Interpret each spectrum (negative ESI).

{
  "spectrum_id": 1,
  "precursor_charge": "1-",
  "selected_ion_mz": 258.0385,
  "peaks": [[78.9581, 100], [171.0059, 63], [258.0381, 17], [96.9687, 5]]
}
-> [M-H]- of C6H14NO8P; best candidate, uncertain: glycero-3-phosphoserine, NC(COP(=O)(O)OCC(O)CO)C(=O)O. Likely class: Glycerophospholipids. It comes off at 3.0 min. Energy setting: 57.
Ranked candidates for C6H14NO8P [M-H]-: 64% glycero-3-phosphoserine, NC(COP(=O)(O)OCC(O)CO)C(=O)O | 5% NC(COP(=O)(O)OC(CO)CO)C(=O)O | 31% none of these

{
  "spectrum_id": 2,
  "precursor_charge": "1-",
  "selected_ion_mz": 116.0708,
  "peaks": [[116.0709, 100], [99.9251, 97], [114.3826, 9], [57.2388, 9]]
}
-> Tentative composition C5H10NO2-. This scan alone may not settle the call. It comes off at 3.0 min. Energy setting: 57.

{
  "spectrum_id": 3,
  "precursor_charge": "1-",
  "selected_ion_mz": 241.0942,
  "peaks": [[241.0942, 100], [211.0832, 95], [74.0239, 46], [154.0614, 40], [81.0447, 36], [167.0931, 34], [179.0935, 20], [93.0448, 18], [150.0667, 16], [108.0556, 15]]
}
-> Mass differences fit CH2O to 211.0832, C2H2O3 to 167.0931. [M-H]- of C9H14N4O4; a weak lead is Histidylserine, NC(Cc1c[nH]cn1)C(=O)NC(CO)C(=O)O or something close to it. It comes off at 3.0 min. Energy setting: 57.
Ranked candidates for C9H14N4O4 [M-H]-: 51% Histidylserine, NC(Cc1c[nH]cn1)C(=O)NC(CO)C(=O)O | 49% none of these

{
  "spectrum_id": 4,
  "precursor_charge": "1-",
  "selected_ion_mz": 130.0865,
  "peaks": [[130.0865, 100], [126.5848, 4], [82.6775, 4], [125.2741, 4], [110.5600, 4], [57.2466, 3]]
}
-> Tentative composition C6H12NO2-. This scan alone may not settle the call. It comes off at 3.0 min. Energy setting: 57.

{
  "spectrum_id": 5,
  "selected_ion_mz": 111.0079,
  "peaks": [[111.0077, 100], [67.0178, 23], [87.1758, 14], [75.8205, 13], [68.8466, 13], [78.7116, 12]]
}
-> Mass differences fit CO2 to 67.0178. Composition C5H3O3-; not identified further. This scan alone may not settle the call. It comes off at 3.0 min. Energy setting: 57.

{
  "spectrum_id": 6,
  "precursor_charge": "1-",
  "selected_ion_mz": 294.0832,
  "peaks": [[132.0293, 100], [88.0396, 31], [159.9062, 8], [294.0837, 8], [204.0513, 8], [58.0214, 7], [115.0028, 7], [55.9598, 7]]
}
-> Mass differences fit C6H10O5 to 132.0293. [M-H]- of C10H17NO9; best candidate, uncertain: O=C(O)CC(NCC(=O)C(O)C(O)C(O)CO)C(=O)O. Likely class: Carboxylic acids and derivatives. It comes off at 3.0 min. Energy setting: 57.
Ranked candidates for C10H17NO9 [M-H]-: 52% O=C(O)CC(NCC(=O)C(O)C(O)C(O)CO)C(=O)O | 4% O=C(O)CC(NCC1(O)OC(CO)C(O)C1O)C(=O)O | 44% none of these

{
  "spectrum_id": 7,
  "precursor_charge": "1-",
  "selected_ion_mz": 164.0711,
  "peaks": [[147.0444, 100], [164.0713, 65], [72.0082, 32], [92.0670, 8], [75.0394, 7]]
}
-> Mass differences fit NH3 to 147.0444. C9H10NO2-; most likely C9H11NO2 as [M-H]-. No structure assigned. It comes off at 3.0 min. Energy setting: 57.

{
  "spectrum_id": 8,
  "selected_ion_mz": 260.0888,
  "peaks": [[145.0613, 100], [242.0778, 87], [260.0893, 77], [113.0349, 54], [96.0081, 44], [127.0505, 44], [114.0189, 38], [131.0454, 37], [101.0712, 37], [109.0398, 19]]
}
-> Mass differences fit H2O to 242.0778, C5H7NO3 to 131.0454. C9H14N3O6-; most likely C9H15N3O6 as [M-H]-. No structure assigned. Likely class: Carboxylic acids and derivatives. It comes off at 3.0 min. Energy setting: 57.
Ranked candidates for C9H15N3O6 [M-H]-: 29% aspartylglutamine, NC(=O)CCC(NC(=O)C(N)CC(=O)O)C(=O)O | 13% glu-asn, NC(=O)CC(NC(=O)C(N)CCC(=O)O)C(=O)O | 58% none of these

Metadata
Acquired on: Thermo Q Exactive HF hybrid Orbitrap
Preparation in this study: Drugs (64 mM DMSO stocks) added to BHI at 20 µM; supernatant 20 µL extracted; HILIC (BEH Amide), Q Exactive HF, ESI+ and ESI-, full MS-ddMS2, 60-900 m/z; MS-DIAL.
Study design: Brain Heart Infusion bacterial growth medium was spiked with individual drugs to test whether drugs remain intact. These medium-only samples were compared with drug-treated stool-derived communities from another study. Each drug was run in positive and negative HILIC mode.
Run details: medium: Brain Heart Infusion; material: bacterial growth medium; dose: 20 µM; run type: medium control
Data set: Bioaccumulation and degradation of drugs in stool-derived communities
